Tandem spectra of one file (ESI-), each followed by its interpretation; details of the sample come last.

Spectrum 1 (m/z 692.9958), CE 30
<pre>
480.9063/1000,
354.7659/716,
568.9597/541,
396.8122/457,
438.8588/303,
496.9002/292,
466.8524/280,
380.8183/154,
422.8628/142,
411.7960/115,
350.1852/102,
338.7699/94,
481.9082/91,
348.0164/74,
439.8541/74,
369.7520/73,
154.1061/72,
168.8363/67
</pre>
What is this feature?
Likely inorganic or metal-containing ion. Confidence 0.80. RT 20.4 min.

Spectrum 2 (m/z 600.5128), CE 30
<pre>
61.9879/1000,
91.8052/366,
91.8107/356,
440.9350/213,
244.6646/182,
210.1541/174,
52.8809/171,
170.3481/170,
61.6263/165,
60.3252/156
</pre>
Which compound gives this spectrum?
The ion is C36H71ClNO3-. Another ion of the same compound would help confirm this. Some main peaks are unassigned, so the spectrum may be mixed. RT 20.4 min.

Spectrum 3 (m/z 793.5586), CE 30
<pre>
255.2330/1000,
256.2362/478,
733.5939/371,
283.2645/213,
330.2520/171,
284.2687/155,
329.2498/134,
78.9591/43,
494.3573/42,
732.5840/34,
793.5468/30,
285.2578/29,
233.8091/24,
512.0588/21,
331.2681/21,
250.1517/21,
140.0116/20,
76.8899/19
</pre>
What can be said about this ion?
Likely the lipid PE 40:5 (C45H80NO8P, [M-H]-). What was isolated is the M+1 isotope of that ion. Confidence 0.86. The spectrum may be mixed. RT 20.5 min.

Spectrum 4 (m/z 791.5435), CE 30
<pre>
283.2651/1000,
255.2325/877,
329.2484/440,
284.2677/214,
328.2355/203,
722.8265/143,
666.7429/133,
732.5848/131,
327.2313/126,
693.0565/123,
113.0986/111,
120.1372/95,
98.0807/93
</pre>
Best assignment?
[M-H]- of PE 40:6, C45H78NO8P. What was isolated is the M+1 isotope of that ion. Confidence 0.91. RT 20.5 min.

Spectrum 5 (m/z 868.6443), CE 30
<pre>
303.2322/1000 <C20H31O2->,
339.3260/484 <C22H43O2->,
808.6177/434,
522.3939/190 <C27H57NO6P->,
78.9589/118 <O3P->,
152.9951/115 <C3H6O5P->,
259.2440/109 <C19H31->,
600.1734/88,
297.8416/86,
168.0427/82 <C4H11NO4P->,
326.2540/82,
466.0298/78,
109.0387/74
</pre>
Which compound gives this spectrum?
A weak lead: PC O-40:4, C48H90NO7P, [M+HCOO]-. Confidence 0.54. RT 20.5 min.

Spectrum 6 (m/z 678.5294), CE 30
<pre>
112.9855/1000 <C2F3O2->,
68.9956/370 <CF3->,
326.6519/19,
529.2230/18,
180.8464/18,
134.1758/17,
107.1162/15
</pre>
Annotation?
A weak lead: Cer 36:1;O2, C36H71NO3, [M+CF3COO]-. Another ion of the same compound would help confirm this. Confidence 0.63. RT 20.5 min.

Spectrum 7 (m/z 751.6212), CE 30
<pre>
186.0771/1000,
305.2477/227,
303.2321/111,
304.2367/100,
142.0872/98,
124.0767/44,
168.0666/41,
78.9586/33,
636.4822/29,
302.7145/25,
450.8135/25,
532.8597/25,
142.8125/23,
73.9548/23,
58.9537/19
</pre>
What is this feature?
Candidate ion formulas, none certain: C44H83N2O7-, score 0.59. Under C44H83N2O7-: main product ions: 305.2477 C20H33O2-, 303.2321 C20H31O2-, 186.0771 C8H12NO4-, 168.0666 C8H10NO3-, 142.0872 C7H12NO2-, 124.0767 C7H10NO-. RT 20.5 min.

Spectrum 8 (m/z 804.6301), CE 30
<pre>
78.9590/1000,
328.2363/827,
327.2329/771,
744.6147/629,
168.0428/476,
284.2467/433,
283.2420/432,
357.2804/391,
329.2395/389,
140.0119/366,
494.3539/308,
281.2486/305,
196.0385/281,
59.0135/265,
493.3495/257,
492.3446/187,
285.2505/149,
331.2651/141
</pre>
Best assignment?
Tentative composition C44H88N2O8P-. What was isolated is the M+1 isotope of that ion. Confidence 0.79. The spectrum may be mixed. RT 20.5 min.

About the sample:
Mass spectrometer: Thermo Q Exactive Orbitrap
Run type: pooled QC
Method: negative mode
Sample: sample source: Heart; chromatography: Reversed phase; Imtakt Cadenza CD-C18 (150 x 2.1mm, 3um); genotype: WT; treatment: Control Diet
Project: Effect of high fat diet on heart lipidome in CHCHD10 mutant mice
